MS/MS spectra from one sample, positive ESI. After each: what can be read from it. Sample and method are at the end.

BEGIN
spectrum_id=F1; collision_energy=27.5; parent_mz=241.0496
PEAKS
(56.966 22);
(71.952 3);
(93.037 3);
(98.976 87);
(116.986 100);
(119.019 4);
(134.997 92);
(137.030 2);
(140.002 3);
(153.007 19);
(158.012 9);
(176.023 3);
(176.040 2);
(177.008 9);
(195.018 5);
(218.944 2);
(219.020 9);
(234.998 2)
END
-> Reads as calcium adduct ion (CaC8H13N2O4+). Confidence 0.88.

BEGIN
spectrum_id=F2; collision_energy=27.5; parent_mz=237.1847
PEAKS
(57.070 22) = C4H9+;
(67.055 10) = C5H7+;
(81.071 17) = C6H9+;
(83.050 17) = C5H7O+;
(93.070 15) = C7H9+;
(95.086 16) = C7H11+;
(105.070 13) = C8H9+;
(107.086 18) = C8H11+;
(109.101 13) = C8H13+;
(111.044 32) = C6H7O2+;
(119.086 9) = C9H11+;
(121.101 17) = C9H13+;
(145.101 9);
(153.055 20);
(161.133 12) = C12H17+ (loss of C3H8O2);
(163.112 11) = C11H15O+ (loss of C4H10O);
(181.122 11) = C11H17O2+ (loss of C4H8);
(191.107 17);
(201.164 12) = C15H21+ (loss of 2 H2O);
(209.117 100);
(219.174 15) = C15H23O+ (loss of H2O);
(237.185 21) = C15H25O2+ (precursor)
END
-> C15H25O2+; most likely C15H24O2 as [M+H]+. No structure assigned. Confidence 0.79.
Chance of each structure for C15H24O2 [M+H]+: Isoacoron, CC1CCC2(CC1=O)C(C)CC(=O)C2C(C)C, p=13%; not listed, p=87%

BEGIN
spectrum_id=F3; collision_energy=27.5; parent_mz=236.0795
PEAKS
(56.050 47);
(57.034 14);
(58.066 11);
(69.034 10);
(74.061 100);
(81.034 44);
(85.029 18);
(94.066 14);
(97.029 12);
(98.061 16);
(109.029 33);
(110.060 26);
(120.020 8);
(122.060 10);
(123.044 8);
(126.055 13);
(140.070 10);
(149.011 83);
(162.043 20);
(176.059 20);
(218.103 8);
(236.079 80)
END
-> Precursor loses C2H4O2 to 176.059. Small ions: 140.070 C7H10NO2+, 126.055 C6H8NO2+, 110.060 C6H8NO+, 98.061 C5H8NO+, 97.029 C5H5O2+, 94.066 C6H8N+, 85.029 C4H5O2+, 69.034 C4H5O+.

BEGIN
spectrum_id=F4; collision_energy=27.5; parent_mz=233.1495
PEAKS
(56.050 15) = C3H6N+;
(57.034 3);
(58.066 3);
(74.061 100) = C3H8NO+;
(84.045 3);
(86.097 21) = C5H12N+;
(97.029 2);
(101.071 2);
(132.102 18) = C6H14NO2+;
(159.117 3);
(169.134 2);
(187.144 13) = C9H19N2O2+ (loss of CH2O2);
(212.080 2);
(215.139 5) = C10H19N2O3+ (loss of H2O);
(233.150 18) = C10H21N2O4+ (precursor)
END
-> C10H21N2O4+; most likely C10H20N2O4 as [M+H]+. No structure assigned. Class: Carboxylic acids and derivatives. Confidence 0.99.
Chance of each structure for C10H20N2O4 [M+H]+: Threonylleucine, CC(C)CC(NC(=O)C(N)C(C)O)C(=O)O, p=30%; Thr-Ile, CCC(C)C(NC(=O)C(N)C(C)O)C(=O)O, p=10%; not listed, p=60%

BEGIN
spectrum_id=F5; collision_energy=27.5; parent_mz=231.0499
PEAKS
(53.040 5) = C4H5+;
(69.034 100) = C4H5O+;
(71.050 6) = C4H7O+;
(81.034 67) = C5H5O+;
(81.071 8) = C6H9+;
(83.013 6) = C4H3O2+;
(85.029 46) = C4H5O2+;
(87.008 25) = C3H3O3+;
(91.055 5) = C7H7+;
(97.029 13) = C5H5O2+;
(99.045 18) = C5H7O2+;
(105.070 8);
(109.029 6) = C6H5O2+;
(127.039 56) = C6H7O3+;
(129.070 5);
(131.086 7);
(143.086 11);
(145.101 9);
(157.101 6);
(159.116 5);
(185.133 18);
(231.050 27) = C9H11O7+ (precursor)
END
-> Tentative composition C9H11O7+. Confidence 0.73.
Chance of each structure for C9H14O9 [M+H-2H2O]+: O=C(O)CC(=O)OCC1OC(O)C(O)C(O)C1O, p=30%; not listed, p=70%

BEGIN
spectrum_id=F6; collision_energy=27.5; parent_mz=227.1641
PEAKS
(55.055 3);
(56.966 3);
(67.055 22) = C5H7+;
(69.071 4);
(71.050 100) = C4H7O+;
(79.055 9) = C6H7+;
(81.071 30) = C6H9+;
(91.055 5) = C7H7+;
(93.070 16) = C7H9+;
(95.086 16) = C7H11+;
(97.065 4) = C6H9O+;
(107.086 7) = C8H11+;
(109.102 7) = C8H13+;
(117.070 3);
(131.085 3);
(133.101 6) = C10H13+ (loss of C3H10O3);
(135.117 10) = C10H15+ (loss of C3H8O3);
(147.044 7);
(149.133 6) = C11H17+ (loss of C2H6O3);
(159.117 7) = C12H15+ (loss of CH8O3);
(167.071 4);
(177.128 3)
END
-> A weak lead: FA 12:2;O methyl ester, C13H22O3, [M+H]+. Confidence 0.59.

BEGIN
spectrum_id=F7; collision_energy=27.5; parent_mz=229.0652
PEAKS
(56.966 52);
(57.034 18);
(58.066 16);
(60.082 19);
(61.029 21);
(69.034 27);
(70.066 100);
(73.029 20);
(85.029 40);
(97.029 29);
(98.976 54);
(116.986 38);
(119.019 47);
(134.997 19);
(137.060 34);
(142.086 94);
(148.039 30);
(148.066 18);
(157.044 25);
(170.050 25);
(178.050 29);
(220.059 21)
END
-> Small ions: 142.086 C7H12NO2+, 97.029 C5H5O2+, 85.029 C4H5O2+.

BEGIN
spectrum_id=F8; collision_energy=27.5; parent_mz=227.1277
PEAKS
(67.055 9) = C5H7+;
(79.055 14) = C6H7+;
(81.071 14) = C6H9+;
(91.055 11) = C7H7+;
(93.070 21) = C7H9+;
(95.086 23) = C7H11+;
(107.086 18) = C8H11+;
(110.060 12);
(111.064 13);
(121.065 14) = C8H9O+;
(121.101 9) = C9H13+;
(123.044 8) = C7H7O2+;
(135.117 22) = C10H15+ (loss of C2H4O4);
(137.060 8) = C8H9O2+ (loss of C4H10O2);
(145.101 12) = C11H13+ (loss of CH6O4);
(149.060 15) = C9H9O2+ (loss of C3H10O2);
(163.112 29) = C11H15O+ (loss of CH2O2 + H2O);
(167.070 100) = C9H11O3+ (loss of C3H8O);
(167.107 15) = C10H15O2+ (loss of C2H4O2);
(177.055 30);
(209.080 10);
(227.127 38) = C12H19O4+ (precursor)
END
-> C12H19O4+; most likely C12H18O4 as [M+H]+. No structure assigned. Confidence 0.84.

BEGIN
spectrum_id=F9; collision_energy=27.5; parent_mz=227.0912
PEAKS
(55.019 5) = C3H3O+;
(65.039 5) = C5H5+;
(67.055 4);
(73.029 37) = C3H5O2+;
(85.029 4) = C4H5O2+;
(93.070 7) = C7H9+;
(95.050 7) = C6H7O+;
(98.976 8);
(100.113 5);
(107.086 7) = C8H11+;
(116.986 5);
(123.044 9) = C7H7O2+;
(140.047 48) = C7H8O3+•;
(155.070 71) = C8H11O3+ (loss of C3H4O2);
(158.996 4);
(167.070 4);
(171.065 8) = C8H11O4+ (loss of C3H4O);
(173.081 7) = C8H13O4+ (loss of C3H2O);
(177.007 8);
(181.049 100) = C9H9O4+ (loss of C2H6O);
(209.081 25) = C11H13O4+ (loss of H2O);
(227.091 29) = C11H15O5+ (precursor)
END
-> [M+H]+ of C11H14O5; best candidate, uncertain: COc1cc(C(=O)CCO)cc(OC)c1O. Confidence 0.67.
Chance of each structure for C11H14O5 [M+H]+: COc1cc(C(=O)CCO)cc(OC)c1O, p=67%; not listed, p=33%

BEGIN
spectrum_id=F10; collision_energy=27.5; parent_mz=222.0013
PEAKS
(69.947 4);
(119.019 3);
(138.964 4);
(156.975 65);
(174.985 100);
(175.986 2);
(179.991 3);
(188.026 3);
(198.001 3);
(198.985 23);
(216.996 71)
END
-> Reads as inorganic or metal-containing ion. Confidence 0.80.

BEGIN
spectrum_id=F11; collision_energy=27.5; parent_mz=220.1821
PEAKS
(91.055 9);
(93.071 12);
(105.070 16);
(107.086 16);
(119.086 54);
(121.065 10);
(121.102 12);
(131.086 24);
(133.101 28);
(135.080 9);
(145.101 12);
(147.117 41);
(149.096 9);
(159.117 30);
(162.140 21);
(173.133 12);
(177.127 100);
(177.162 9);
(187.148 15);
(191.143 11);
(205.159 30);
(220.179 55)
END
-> Small ions: 173.133 C13H17+, 159.117 C12H15+, 149.096 C10H13O+, 147.117 C11H15+, 145.101 C11H13+, 133.101 C10H13+, 131.086 C10H11+, 121.102 C9H13+, 119.086 C9H11+, 107.086 C8H11+, 105.070 C8H9+, 93.071 C7H9+, 91.055 C7H7+.

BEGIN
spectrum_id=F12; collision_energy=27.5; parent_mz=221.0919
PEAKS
(57.071 3);
(67.055 2);
(93.070 2);
(94.066 3);
(95.086 2);
(105.070 2);
(109.101 3);
(111.081 2);
(119.086 2);
(130.065 39) = C9H8N+ (loss of C2H5NO3);
(132.044 28) = C8H6NO+ (loss of C3H7NO2);
(134.060 5) = C8H8NO+ (loss of C3H5NO2);
(148.076 2);
(157.076 19) = C10H9N2+ (loss of CH2O2 + H2O);
(158.060 66) = C10H8NO+ (loss of CH5NO2);
(160.076 2);
(162.055 10) = C9H8NO2+ (loss of C2H5NO);
(175.087 100) = C10H11N2O+ (loss of CH2O2);
(186.055 4) = C11H8NO2+ (loss of H2O + NH3);
(204.065 18) = C11H10NO3+ (loss of NH3);
(221.092 33) = C11H13N2O3+ (precursor)
END
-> [M+H]+ of C11H12N2O3; best candidate, uncertain: Oxindolylalanine, NC(CC1C(=O)Nc2ccccc21)C(=O)O. Confidence 0.63.
Chance of each structure for C11H12N2O3 [M+H]+: Oxindolylalanine, NC(CC1C(=O)Nc2ccccc21)C(=O)O, p=63%; O=C(O)C1CC2c3ccccc3NOC2N1, p=4%; 2-(3-amino-2-oxo-3,4-dihydro-1H-quinolin-4-yl)acetic acid, NC1C(=O)Nc2ccccc2C1CC(=O)O, p=4%; O=C(O)C1CC2(O)c3ccccc3NC2N1, p=3%; not listed, p=26%

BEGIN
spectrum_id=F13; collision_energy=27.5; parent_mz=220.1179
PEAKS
(56.966 13);
(57.034 12) = C3H5O+;
(57.071 9) = C4H9+;
(61.029 30) = C2H5O2+;
(67.055 9) = C5H7+;
(69.034 10) = C4H5O+;
(72.045 13) = C3H6NO+;
(73.029 12) = C3H5O2+;
(85.029 15) = C4H5O2+;
(85.065 14) = C5H9O+;
(90.056 100) = C3H8NO2+;
(95.050 10) = C6H7O+;
(98.024 13) = C4H4NO2+;
(116.034 18) = C4H6NO3+ from *C(=O)NCCC(=O)O;
(119.019 19);
(120.020 11) = C7H4O2+•;
(124.076 17) = C7H10NO+ (loss of C2H8O4);
(133.034 11);
(134.036 11) = C8H6O2+•;
(184.097 23) = C9H14NO3+ (loss of 2 H2O);
(202.107 32) = C9H16NO4+ (loss of H2O);
(220.118 49) = C9H18NO5+ (precursor)
END
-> [M+H]+ of C9H17NO5, probably pantothenic acid, CC(C)(CO)C(O)C(=O)NCCC(=O)O. Confidence 0.80.
Chance of each structure for C9H17NO5 [M+H]+: pantothenic acid, CC(C)(CO)C(O)C(=O)NCCC(=O)O, p=80%; not listed, p=20%

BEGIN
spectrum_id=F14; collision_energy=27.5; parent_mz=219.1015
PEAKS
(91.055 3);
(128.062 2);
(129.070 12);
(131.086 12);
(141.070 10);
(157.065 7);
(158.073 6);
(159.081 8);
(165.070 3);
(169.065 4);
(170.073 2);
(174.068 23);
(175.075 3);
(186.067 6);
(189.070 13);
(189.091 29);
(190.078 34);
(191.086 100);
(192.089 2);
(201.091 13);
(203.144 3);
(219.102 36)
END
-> C13H15O3+; most likely C13H14O3 as [M+H]+. No structure assigned.

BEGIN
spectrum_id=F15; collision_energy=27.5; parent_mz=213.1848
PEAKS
(55.055 11) = C4H7+;
(67.055 5) = C5H7+;
(69.071 17) = C5H9+;
(71.050 6) = C4H7O+;
(79.055 6) = C6H7+;
(81.071 20) = C6H9+;
(83.086 9) = C6H11+;
(85.065 5) = C5H9O+;
(93.070 15) = C7H9+;
(95.086 38) = C7H11+;
(97.102 9) = C7H13+;
(99.081 25) = C6H11O+;
(107.086 35) = C8H11+;
(109.102 12) = C8H13+;
(111.081 15) = C7H11O+;
(121.101 64);
(125.096 7) = C8H13O+ (loss of C5H12O);
(135.117 12) = C10H15+ (loss of C3H10O2);
(137.132 8) = C10H17+ (loss of C3H8O2);
(177.164 100) = C13H21+ (loss of 2 H2O);
(195.175 17) = C13H23O+ (loss of H2O);
(213.185 13) = C13H25O2+ (precursor)
END
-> C13H25O2+; most likely C13H24O2 as [M+H]+. No structure assigned. Confidence 0.89.

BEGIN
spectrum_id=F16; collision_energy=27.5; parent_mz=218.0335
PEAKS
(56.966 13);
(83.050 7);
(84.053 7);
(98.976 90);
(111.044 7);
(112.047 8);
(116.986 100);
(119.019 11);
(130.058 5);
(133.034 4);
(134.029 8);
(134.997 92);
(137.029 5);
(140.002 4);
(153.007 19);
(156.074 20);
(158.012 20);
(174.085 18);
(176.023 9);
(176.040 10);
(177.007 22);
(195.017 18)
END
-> Reads as calcium adduct ion (CaC6H12NO5+). Confidence 0.64.

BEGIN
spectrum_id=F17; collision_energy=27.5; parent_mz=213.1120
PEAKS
(55.055 28) = C4H7+;
(57.071 5) = C4H9+;
(79.055 8) = C6H7+;
(83.086 14) = C6H11+;
(91.055 6) = C7H7+;
(100.113 67);
(103.055 7) = C8H7+;
(105.070 5) = C8H9+;
(107.050 57) = C7H7O+;
(123.045 5) = C7H7O2+ (loss of C4H10O2);
(126.092 7);
(135.081 13) = C9H11O+ (loss of C2H6O3);
(141.115 45);
(154.123 11);
(155.112 11);
(163.075 30) = C10H11O2+ (loss of CH6O2);
(167.070 100) = C9H11O3+ (loss of C2H6O);
(182.154 33);
(195.102 19) = C11H15O3+ (loss of H2O);
(199.181 30);
(210.150 5);
(213.112 5) = C11H17O4+ (precursor)
END
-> C11H17O4+; most likely C11H16O4 as [M+H]+. No structure assigned. Confidence 0.77.
Chance of each structure for C11H16O4 [M+H]+: 4-(3-hydroxypropyl)-2,6-dimethoxyphenol, COc1cc(CCCO)cc(OC)c1O, p=32%; 5-(3-Hydroxypropyl)-2,3-dimethoxyphenol, COc1cc(CCCO)cc(O)c1OC, p=4%; not listed, p=64%

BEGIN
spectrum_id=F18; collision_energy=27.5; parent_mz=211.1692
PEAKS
(55.055 11) = C4H7+;
(67.055 26) = C5H7+;
(69.071 17) = C5H9+;
(81.071 31) = C6H9+;
(83.050 13) = C5H7O+;
(93.070 13) = C7H9+;
(95.086 40) = C7H11+;
(107.086 25) = C8H11+;
(109.065 14) = C7H9O+;
(109.102 100) = C8H13+;
(119.086 26);
(121.101 12) = C9H13+ (loss of C4H10O2);
(123.081 16) = C8H11O+ (loss of C5H12O);
(123.117 11) = C9H15+ (loss of C4H8O2);
(133.101 23) = C10H13+ (loss of C3H10O2);
(135.117 73) = C10H15+ (loss of C3H8O2);
(137.096 17) = C9H13O+ (loss of C4H10O);
(151.112 12) = C10H15O+ (loss of C3H8O);
(151.148 13) = C11H19+ (loss of C2H4O2);
(167.070 41);
(175.148 24) = C13H19+ (loss of 2 H2O);
(193.159 21) = C13H21O+ (loss of H2O)
END
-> C13H23O2+; most likely C13H22O2 as [M+H]+. No structure assigned. Confidence 0.82.

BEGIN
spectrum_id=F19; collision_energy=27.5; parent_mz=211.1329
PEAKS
(56.966 13);
(57.071 4);
(67.055 7) = C5H7+;
(79.055 5) = C6H7+;
(81.071 34) = C6H9+;
(91.055 5) = C7H7+;
(93.070 7) = C7H9+;
(95.086 10) = C7H11+;
(97.992 3);
(105.070 8) = C8H9+;
(107.086 34) = C8H11+;
(109.065 14) = C7H9O+;
(109.102 17) = C8H13+;
(116.002 4);
(119.086 4);
(121.101 4) = C9H13+ (loss of C3H6O3);
(123.117 100) = C9H15+ (loss of C3H4O3);
(133.101 17) = C10H13+ (loss of C2H6O3);
(135.117 5) = C10H15+ (loss of C2H4O3);
(151.112 41) = C10H15O+ (loss of C2H4O2);
(167.070 7) = C9H11O3+ (loss of C3H8);
(211.132 14) = C12H19O3+ (precursor)
END
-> Tentative composition C12H19O3+. The call may need more than this one scan. Confidence 0.78.

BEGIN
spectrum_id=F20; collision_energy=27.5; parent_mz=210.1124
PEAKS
(79.055 2);
(91.055 4) = C7H7+;
(103.055 5) = C8H7+;
(105.070 8) = C8H9+;
(107.050 3);
(117.070 3);
(118.065 3);
(119.073 6);
(120.081 7) = C8H10N+ (loss of C3H6O3);
(129.070 5) = C10H9+ (loss of CH7NO3);
(146.096 7) = C10H12N+ (loss of CH2O2 + H2O);
(164.107 100) = C10H14NO+ (loss of CH2O2);
(178.038 2);
(210.112 19) = C11H16NO3+ (precursor)
END
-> [M+H]+ of C11H15NO3; best candidate, uncertain: 2-(2-hydroxyethylamino)-3-phenylpropanoic acid, O=C(O)C(Cc1ccccc1)NCCO. Class: Carboxylic acids and derivatives. Confidence 0.66.
Chance of each structure for C11H15NO3 [M+H]+: 2-(2-hydroxyethylamino)-3-phenylpropanoic acid, O=C(O)C(Cc1ccccc1)NCCO, p=66%; not listed, p=34%

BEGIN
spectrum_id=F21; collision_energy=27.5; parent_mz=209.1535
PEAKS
(69.034 23) = C4H5O+;
(81.071 20) = C6H9+;
(83.050 25) = C5H7O+;
(91.055 33) = C7H7+;
(93.070 28) = C7H9+;
(95.050 23) = C6H7O+;
(106.042 37) = C7H6O+•;
(107.086 40) = C8H11+;
(109.065 24) = C7H9O+;
(121.065 42) = C8H9O+ (loss of C5H12O);
(121.101 28) = C9H13+ (loss of C4H8O2);
(125.096 56) = C8H13O+ (loss of C5H8O);
(133.101 18) = C10H13+ (loss of C3H8O2);
(135.081 23) = C9H11O+ (loss of C4H10O);
(149.060 46);
(149.096 25) = C10H13O+ (loss of C3H8O);
(153.091 28) = C9H13O2+ (loss of C4H8);
(167.107 22) = C10H15O2+ (loss of C3H6);
(173.132 23) = C13H17+ (loss of 2 H2O);
(177.055 31);
(191.143 92) = C13H19O+ (loss of H2O);
(209.154 100) = C13H21O2+ (precursor)
END
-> C13H21O2+; most likely C13H20O2 as [M+H]+. No structure assigned. Confidence 0.85.
Chance of each structure for C13H20O2 [M+H]+: CC(=O)C=CC12OC1(C)CCCC2(C)C, p=15%; CC1CC=C2C(C)(C)CC(=O)CC2(C)O1, p=4%; not listed, p=81%

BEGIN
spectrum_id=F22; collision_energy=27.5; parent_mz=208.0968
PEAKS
(60.045 67) = C2H6NO+;
(79.055 24) = C6H7+;
(91.055 2);
(103.055 7) = C8H7+;
(105.070 3);
(106.066 49) = C7H8N+;
(107.050 100) = C7H7O+;
(120.081 3);
(121.065 2);
(131.049 45) = C9H7O+ (loss of C2H7NO2);
(148.076 31) = C9H10NO+ (loss of C2H4O2);
(149.060 10) = C9H9O2+ (loss of C2H5NO);
(161.059 2);
(162.063 9);
(162.100 2);
(166.087 3);
(190.084 5)
END
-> [M+H]+ of C11H13NO3; best candidate, uncertain: 3-acetamido-3-phenylpropanoic acid, CC(=O)NC(CC(=O)O)c1ccccc1. Confidence 0.62.
Chance of each structure for C11H13NO3 [M+H]+: 3-acetamido-3-phenylpropanoic acid, CC(=O)NC(CC(=O)O)c1ccccc1, p=62%; not listed, p=38%

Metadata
Study organism: Michelia maudiae
Acquired on: Q Exactive
Dataset: Reference metabolome of Michelia maudiae, several tissues, redundant spectra removed
